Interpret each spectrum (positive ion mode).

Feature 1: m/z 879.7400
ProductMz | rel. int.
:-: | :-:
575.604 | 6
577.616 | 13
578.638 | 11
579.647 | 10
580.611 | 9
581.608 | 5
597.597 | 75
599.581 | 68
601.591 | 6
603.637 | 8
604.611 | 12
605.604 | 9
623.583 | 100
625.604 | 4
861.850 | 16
The ion is C55H100NaO6+. This scan alone may not settle the call. It comes off at 1670 s.

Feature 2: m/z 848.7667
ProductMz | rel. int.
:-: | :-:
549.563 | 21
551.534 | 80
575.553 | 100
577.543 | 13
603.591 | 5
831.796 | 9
The ion is C53H102NO6+. This scan alone may not settle the call. It comes off at 1671 s.

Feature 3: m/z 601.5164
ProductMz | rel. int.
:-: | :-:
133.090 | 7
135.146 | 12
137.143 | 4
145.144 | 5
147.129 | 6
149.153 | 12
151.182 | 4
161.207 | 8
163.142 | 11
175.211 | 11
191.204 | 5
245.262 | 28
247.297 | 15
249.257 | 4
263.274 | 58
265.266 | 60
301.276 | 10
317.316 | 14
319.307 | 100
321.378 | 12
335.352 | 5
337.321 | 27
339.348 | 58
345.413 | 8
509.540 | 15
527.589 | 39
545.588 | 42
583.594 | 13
Ion formula probably C39H69O4+. This scan alone may not settle the call. It comes off at 1676 s.

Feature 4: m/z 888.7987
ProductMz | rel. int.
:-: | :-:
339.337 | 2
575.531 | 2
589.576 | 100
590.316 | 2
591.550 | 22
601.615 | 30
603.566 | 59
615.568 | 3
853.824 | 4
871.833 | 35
Ion formula probably C56H106NO6+. (p = 0.64). It comes off at 1678 s.

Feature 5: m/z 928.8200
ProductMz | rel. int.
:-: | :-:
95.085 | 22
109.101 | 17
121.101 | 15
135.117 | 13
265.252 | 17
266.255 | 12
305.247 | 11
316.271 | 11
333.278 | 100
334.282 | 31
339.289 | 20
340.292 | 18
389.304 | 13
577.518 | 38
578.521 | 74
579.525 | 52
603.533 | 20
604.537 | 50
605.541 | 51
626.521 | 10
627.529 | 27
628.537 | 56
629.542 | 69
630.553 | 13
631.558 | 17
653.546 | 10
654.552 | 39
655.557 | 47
The ion is C59H108NO6+. The selected precursor is its M+2 isotope peak. It comes off at 1682 s.

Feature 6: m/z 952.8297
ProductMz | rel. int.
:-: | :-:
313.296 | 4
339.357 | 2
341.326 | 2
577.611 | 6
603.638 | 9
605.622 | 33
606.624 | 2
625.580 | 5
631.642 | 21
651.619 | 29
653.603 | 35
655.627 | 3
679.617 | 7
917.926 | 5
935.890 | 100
Ion formula probably C61H110NO6+. This scan alone may not settle the call. It comes off at 1687 s.

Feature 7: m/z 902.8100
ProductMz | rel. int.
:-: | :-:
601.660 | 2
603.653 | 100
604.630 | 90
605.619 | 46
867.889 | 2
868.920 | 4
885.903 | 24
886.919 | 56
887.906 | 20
Ion formula probably C57H108NO6+. This scan alone may not settle the call. Some main peaks are unassigned, so the spectrum may be mixed. It comes off at 1689 s.

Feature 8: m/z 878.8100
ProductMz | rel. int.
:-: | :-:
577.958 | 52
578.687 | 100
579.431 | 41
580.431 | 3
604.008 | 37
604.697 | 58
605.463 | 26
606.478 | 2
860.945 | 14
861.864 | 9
Ion formula probably C55H108NO6+. This scan alone may not settle the call. Some main peaks are unassigned, so the spectrum may be mixed. It comes off at 1691 s.

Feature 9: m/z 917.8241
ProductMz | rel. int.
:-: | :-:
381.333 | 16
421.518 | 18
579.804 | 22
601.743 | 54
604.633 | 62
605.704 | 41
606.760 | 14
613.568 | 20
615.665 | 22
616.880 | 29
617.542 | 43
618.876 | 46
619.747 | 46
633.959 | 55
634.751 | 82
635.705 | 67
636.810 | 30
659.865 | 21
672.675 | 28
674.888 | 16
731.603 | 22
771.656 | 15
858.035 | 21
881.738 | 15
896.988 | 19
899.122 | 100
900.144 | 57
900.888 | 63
Ion formula probably C57H109N2O6+. This scan alone may not settle the call. It comes off at 1693 s.

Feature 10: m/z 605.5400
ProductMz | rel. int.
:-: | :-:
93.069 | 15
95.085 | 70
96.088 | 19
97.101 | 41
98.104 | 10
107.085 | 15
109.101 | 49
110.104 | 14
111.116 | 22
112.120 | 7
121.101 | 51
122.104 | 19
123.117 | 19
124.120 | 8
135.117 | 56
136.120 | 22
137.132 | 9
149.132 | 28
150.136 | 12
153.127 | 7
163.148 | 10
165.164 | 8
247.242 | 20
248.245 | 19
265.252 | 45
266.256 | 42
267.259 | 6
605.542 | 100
By mass alone: 165.164 C12H21+, 163.148 C12H19+, 153.127 C10H17O+, 149.132 C11H17+, 137.132 C10H17+, 135.117 C10H15+, 123.117 C9H15+, 121.101 C9H13+, 111.116 C8H15+, 109.101 C8H13+, 107.085 C8H11+, 97.101 C7H13+, 95.085 C7H11+, 93.069 C7H9+. Formula candidates: C39H74O2P+, score 0.82. Top candidate: [M+H]+ of C39H73O2P. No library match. It comes off at 1694 s.

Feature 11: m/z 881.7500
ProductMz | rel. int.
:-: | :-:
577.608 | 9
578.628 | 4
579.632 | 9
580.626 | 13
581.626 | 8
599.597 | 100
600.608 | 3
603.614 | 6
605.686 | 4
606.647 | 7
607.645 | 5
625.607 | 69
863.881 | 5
Ion C55H102NaO6+, likely [M+Na]+ of C55H102O6; structure open. This scan alone may not settle the call. (p = 0.89). It comes off at 1696 s.
Assigned peaks: 599.597: C38H79O4+

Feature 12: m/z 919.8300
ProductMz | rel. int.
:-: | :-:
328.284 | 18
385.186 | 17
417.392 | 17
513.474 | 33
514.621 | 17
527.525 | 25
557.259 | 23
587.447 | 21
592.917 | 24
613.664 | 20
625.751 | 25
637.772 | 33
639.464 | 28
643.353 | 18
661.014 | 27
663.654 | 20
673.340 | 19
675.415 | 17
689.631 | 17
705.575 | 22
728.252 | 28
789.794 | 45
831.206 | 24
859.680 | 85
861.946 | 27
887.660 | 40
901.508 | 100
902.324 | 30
Ion formula probably C57H109N2O6+. The selected precursor is its M+2 isotope peak. It comes off at 1697 s.

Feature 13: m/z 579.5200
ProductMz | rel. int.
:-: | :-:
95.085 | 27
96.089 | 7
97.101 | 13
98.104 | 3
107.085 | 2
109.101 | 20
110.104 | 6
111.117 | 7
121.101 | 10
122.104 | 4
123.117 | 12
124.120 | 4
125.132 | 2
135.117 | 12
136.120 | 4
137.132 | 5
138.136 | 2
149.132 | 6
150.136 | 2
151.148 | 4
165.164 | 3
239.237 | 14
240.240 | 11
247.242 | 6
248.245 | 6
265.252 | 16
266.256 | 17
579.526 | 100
By mass alone: 165.164 C12H21+, 151.148 C11H19+, 149.132 C11H17+, 137.132 C10H17+, 135.117 C10H15+, 125.132 C9H17+, 123.117 C9H15+, 121.101 C9H13+, 111.117 C8H15+, 109.101 C8H13+, 107.085 C8H11+, 97.101 C7H13+, 95.085 C7H11+. Formula: undetermined. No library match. It comes off at 1697 s.

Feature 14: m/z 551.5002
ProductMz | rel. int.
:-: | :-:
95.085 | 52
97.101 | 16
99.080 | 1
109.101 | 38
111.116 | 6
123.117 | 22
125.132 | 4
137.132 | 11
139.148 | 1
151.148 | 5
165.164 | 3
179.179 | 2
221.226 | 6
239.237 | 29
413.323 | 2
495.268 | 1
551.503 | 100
The ion is C35H67O4+. Class: Glycerolipids. (p = 1.00). It comes off at 1699 s.
Assigned peaks: 95.085: C7H11+; 97.101: C7H13+; 109.101: C8H13+; 111.116: C8H15+; 123.117: C9H15+; 125.132: C9H17+; 137.132: C10H17+; 151.148: C11H19+; 165.164: C12H21+; 221.226: C16H29+; 239.237: C16H31O+; 551.503: precursor

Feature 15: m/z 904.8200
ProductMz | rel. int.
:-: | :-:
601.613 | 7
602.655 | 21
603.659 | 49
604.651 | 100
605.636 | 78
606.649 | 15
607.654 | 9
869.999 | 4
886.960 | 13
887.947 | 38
Ion formula probably C57H108NO6+. The selected precursor is its M+2 isotope peak. It comes off at 1700 s.

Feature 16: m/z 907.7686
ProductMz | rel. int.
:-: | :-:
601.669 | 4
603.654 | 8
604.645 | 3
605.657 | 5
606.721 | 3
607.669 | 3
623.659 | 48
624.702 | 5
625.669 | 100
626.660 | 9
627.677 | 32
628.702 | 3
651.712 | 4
The ion is C57H104NaO6+. This scan alone may not settle the call. It comes off at 1704 s.

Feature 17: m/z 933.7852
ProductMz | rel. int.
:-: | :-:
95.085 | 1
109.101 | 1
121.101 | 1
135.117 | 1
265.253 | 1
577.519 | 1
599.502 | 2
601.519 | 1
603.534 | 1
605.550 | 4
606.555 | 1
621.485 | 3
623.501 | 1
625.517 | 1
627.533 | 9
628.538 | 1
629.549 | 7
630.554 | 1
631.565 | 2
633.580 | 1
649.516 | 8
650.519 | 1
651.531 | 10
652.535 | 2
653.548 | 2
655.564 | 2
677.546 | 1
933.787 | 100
Ion formula probably C59H106NaO6+. It comes off at 1707 s.
Assigned peaks: 95.085: C7H11+; 109.101: C8H13+; 121.101: C9H13+; 135.117: C10H15+; 265.253: C18H33O+; 577.519: C37H69O4+; 601.519: C39H69O4+; 605.550: C39H73O4+; 621.485: C39H66NaO4+; 649.516: C41H70NaO4+; 677.546: C43H74NaO4+; 933.787: precursor

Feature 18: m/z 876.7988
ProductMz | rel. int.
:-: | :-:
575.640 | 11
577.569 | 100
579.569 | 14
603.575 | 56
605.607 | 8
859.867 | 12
The ion is C55H106NO6+. This scan alone may not settle the call. It comes off at 1710 s.

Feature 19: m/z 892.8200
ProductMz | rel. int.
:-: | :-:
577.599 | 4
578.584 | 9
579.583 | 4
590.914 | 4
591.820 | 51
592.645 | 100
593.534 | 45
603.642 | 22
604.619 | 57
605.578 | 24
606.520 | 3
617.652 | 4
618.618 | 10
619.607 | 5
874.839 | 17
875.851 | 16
Ion formula probably C56H108NO6+. The selected precursor is its M+2 isotope peak. It comes off at 1710 s.

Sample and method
Source: Homo sapiens
Instrument: LTQ Velos ETD
Preparation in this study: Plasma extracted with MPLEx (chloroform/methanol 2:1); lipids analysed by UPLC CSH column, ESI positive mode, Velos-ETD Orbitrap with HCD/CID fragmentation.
Method: LC-MS/MS lipidomics, positive mode
Material: blood plasma
Study: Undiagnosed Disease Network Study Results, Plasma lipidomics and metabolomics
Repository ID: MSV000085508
